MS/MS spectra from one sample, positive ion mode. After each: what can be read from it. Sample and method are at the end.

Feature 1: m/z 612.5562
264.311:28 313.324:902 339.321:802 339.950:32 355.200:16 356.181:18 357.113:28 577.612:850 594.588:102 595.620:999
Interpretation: Ion formula probably C37H74NO5+. Much of the strong signal is not assigned to this ion. Observed at 3675 s.

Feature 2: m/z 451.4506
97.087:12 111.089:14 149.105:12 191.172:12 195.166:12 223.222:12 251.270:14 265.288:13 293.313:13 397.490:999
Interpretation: Ion formula probably C30H59O2+. This ion alone may not settle the call. Much of the strong signal is not assigned to this ion. Observed at 3675 s.

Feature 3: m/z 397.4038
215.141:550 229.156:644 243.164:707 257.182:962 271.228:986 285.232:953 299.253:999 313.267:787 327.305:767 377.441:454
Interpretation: Ion formula probably C26H53O2+. Much of the strong signal is not assigned to this ion. Observed at 3677 s.

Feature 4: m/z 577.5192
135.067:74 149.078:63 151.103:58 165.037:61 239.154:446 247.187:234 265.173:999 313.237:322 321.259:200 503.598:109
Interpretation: Composition C37H69O4+; not identified further. A better scan would help confirm this. Observed at 3677 s.

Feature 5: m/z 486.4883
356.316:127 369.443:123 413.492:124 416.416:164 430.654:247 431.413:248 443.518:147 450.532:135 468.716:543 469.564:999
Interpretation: Ion formula probably C30H64NO3+. A better scan would help confirm this. Much of the strong signal is not assigned to this ion. Observed at 3678 s.

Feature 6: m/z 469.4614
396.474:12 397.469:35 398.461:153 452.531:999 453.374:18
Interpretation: Ion formula probably C30H61O3+. A better scan would help confirm this. Much of the strong signal is not assigned to this ion. Observed at 3678 s.

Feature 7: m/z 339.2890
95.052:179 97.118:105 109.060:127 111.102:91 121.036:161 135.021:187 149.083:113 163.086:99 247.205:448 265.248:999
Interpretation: Ion formula probably C21H39O3+. A better scan would help confirm this. Much of the strong signal is not assigned to this ion. Observed at 3680 s.

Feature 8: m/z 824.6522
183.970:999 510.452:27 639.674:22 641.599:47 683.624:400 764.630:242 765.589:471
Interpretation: Composition C48H91NO7P+; not identified further. A better scan would help confirm this. Observed at 3682 s.

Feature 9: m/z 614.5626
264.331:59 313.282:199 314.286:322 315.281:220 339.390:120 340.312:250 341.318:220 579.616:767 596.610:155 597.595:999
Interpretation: Ion formula probably C37H74NO5+. What was isolated is the M+2 isotope of that ion. Observed at 3689 s.

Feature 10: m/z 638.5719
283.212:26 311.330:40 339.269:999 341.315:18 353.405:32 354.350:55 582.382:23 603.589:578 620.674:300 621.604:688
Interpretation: Reads as inorganic or metal-containing ion. Estimated probability 0.80. Observed at 3691 s.

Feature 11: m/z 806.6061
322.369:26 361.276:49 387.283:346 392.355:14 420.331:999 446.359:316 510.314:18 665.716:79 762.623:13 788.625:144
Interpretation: Ion formula probably C47H85NO7P+. Observed at 3695 s.

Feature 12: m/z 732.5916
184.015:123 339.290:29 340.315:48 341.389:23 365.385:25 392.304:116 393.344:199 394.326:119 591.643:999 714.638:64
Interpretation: Ion formula probably C41H83NO7P+. A better scan would help confirm this. Much of the strong signal is not assigned to this ion. Observed at 3698 s.

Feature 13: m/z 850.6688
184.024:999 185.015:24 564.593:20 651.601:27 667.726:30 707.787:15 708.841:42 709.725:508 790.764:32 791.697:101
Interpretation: Ion formula probably C50H93NO7P+. A better scan would help confirm this. Observed at 3699 s.

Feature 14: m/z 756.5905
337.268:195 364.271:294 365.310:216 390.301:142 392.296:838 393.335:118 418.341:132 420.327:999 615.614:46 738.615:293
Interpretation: Ion formula probably C43H83NO7P+. A better scan would help confirm this. Observed at 3701 s.

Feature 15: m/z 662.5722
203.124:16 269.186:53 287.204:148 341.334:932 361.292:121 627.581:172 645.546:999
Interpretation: Ion formula probably C41H76NO5+. Observed at 3705 s.

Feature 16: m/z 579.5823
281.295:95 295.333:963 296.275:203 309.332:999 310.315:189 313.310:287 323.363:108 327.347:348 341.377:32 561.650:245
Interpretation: Composition C37H75N2O2+; not identified further. A better scan would help confirm this. Observed at 3706 s.

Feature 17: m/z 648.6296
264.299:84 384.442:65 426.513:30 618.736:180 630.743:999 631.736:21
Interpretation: Composition C42H82NO3+; not identified further. A better scan would help confirm this. Much of the strong signal is not assigned to this ion. Observed at 3710 s.

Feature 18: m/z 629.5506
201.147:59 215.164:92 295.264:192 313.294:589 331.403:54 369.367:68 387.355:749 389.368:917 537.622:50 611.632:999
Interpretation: Ion formula probably C41H73O4+. A better scan would help confirm this. Much of the strong signal is not assigned to this ion. Observed at 3712 s.

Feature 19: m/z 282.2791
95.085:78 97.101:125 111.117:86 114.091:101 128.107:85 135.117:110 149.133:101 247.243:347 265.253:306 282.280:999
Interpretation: A weak lead: FA 18:1 amide, C18H35NO, [M+H]+. Estimated probability 0.61. Observed at 3717 s.
Peak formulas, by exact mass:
282.280 C18H36NO+ (precursor)
265.253 C18H33O+
247.243 C18H31+
149.133 C11H17+
135.117 C10H15+
128.107 C7H14NO+
114.091 C6H12NO+
111.117 C8H15+
97.101 C7H13+
95.085 C7H11+

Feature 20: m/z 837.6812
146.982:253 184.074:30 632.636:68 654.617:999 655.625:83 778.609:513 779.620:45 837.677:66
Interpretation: Likely the lipid SM 42:1;O2 (C47H95N2O6P, [M+Na]+). Estimated probability 0.82. Observed at 3717 s.
Peak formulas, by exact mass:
837.677 C47H95N2NaO6P+ (precursor)
778.609 C44H86NNaO6P+
632.636 C42H82NO2+
146.982 C2H5NaO4P+

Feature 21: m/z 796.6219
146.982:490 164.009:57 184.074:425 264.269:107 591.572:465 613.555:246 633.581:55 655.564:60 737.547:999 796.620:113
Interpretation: Ion formula probably C44H88NNaO7P+. Estimated probability 0.80. Observed at 3720 s.
Peak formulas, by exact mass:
796.620 C44H88NNaO7P+ (precursor)
737.547 C41H79NaO7P+
591.572 C39H75O3+
264.269 C18H34N+
164.009 C2H8NNaO4P+
146.982 C2H5NaO4P+

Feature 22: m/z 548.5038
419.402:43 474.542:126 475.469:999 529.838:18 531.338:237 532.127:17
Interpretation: Composition C35H66NO3+; not identified further. A better scan would help confirm this. Much of the strong signal is not assigned to this ion. Observed at 3733 s.

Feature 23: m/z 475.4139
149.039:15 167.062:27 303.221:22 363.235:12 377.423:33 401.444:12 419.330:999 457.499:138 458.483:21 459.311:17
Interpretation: Ion formula probably C31H55O3+. A better scan would help confirm this. Much of the strong signal is not assigned to this ion. Observed at 3735 s.

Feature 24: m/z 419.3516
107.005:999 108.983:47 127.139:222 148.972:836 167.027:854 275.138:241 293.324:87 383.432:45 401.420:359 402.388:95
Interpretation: Composition C27H47O3+; not identified further. A better scan would help confirm this. Much of the strong signal is not assigned to this ion. Observed at 3742 s.

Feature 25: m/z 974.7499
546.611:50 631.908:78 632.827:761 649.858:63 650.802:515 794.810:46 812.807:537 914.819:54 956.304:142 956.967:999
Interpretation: Ion formula probably C54H104NO13+. A better scan would help confirm this. Much of the strong signal is not assigned to this ion. Observed at 3746 s.

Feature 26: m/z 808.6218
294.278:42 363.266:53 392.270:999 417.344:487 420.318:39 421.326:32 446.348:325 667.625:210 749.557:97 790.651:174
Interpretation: Ion formula probably C47H87NO7P+. Observed at 3750 s.

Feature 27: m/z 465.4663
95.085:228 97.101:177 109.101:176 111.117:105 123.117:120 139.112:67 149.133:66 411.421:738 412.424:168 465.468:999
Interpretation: Ion formula probably C31H61O2+. This ion alone may not settle the call. Estimated probability 0.52. Observed at 3757 s.
Peak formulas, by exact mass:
465.468 C31H61O2+ (precursor)
411.421 C27H55O2+
149.133 C11H17+
139.112 C9H15O+
123.117 C9H15+
111.117 C8H15+
109.101 C8H13+
97.101 C7H13+
95.085 C7H11+

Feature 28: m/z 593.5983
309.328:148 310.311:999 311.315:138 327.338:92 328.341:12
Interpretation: [M+H]+ of C38H76N2O2; probably CCCCCCCCCCCCCCCCCC(=O)NCCNC(=O)CCCCCCCCCCCCCCCCC or a near isomer. Estimated probability 0.75. Observed at 3763 s.
Peak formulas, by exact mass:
327.338 C20H43N2O+
310.311 C20H40NO+
309.328 C20H41N2+
Candidates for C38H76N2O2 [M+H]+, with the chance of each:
75% CCCCCCCCCCCCCCCCCC(=O)NCCNC(=O)CCCCCCCCCCCCCCCCC
25% something else

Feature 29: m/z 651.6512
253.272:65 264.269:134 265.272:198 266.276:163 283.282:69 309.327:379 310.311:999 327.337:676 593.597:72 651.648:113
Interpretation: Reads as inorganic or metal-containing ion. A better scan would help confirm this. Estimated probability 0.78. Observed at 3765 s.

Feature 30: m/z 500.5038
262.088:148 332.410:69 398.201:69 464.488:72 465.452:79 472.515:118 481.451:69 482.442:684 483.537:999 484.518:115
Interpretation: Ion formula probably C31H66NO3+. A better scan would help confirm this. Observed at 3766 s.

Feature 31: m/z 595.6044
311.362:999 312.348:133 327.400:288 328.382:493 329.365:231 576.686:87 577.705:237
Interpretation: Ion formula probably C38H77N2O2+. What was isolated is the M+2 isotope of that ion. Observed at 3770 s.

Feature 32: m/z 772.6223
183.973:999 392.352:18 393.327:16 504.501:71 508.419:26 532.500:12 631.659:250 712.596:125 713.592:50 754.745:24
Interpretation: Ion formula probably C44H87NO7P+. A better scan would help confirm this. Much of the strong signal is not assigned to this ion. Observed at 3774 s.

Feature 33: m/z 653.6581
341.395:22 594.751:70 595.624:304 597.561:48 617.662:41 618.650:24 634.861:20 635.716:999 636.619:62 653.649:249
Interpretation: Reads as inorganic or metal-containing ion. Estimated probability 0.65. Observed at 3776 s.

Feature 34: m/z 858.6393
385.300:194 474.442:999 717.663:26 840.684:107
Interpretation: Composition C51H89NO7P+; not identified further. A better scan would help confirm this. Observed at 3777 s.

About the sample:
Sample origin: Homo sapiens
Instrument: LTQ Orbitrap Velos
Material: Calu-3 2B4 cells
Time: 18 hours
Method: lipidomics, positive mode
Treatment: mock infection
Study: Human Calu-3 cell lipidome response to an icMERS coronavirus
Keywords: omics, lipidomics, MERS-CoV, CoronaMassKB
